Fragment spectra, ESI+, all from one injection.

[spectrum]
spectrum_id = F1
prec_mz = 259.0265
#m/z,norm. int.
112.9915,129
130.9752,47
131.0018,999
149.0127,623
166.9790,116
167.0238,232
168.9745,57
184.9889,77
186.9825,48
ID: Likely metal adduct ion. Confidence 0.82. RT = 1.4 min

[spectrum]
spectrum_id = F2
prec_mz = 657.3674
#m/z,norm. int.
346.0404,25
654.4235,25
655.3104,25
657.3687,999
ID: Composition C28H58NaO15+; not identified further. This ion alone may not settle the call. RT = 3.5 min

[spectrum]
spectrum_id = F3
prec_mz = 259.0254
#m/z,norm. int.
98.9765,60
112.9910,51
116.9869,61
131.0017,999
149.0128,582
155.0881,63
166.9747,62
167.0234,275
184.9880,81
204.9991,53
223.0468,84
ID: Likely metal adduct ion. Confidence 0.82. RT = 4.7 min

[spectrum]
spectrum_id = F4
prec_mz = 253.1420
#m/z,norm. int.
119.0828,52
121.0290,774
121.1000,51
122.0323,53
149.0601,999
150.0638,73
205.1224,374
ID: Composition C12H22NaO4+; not identified further. This ion alone may not settle the call. RT = 4.8 min

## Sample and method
Organism or sample type: Diceros bicornis
Acquired on: maXis
Preparation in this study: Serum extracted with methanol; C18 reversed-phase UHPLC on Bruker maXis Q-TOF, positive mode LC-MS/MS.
Treatment: undigested
Extract: methanol
Material: serum
Data set: SD Zoo - Rhino serum - 2020
Accession: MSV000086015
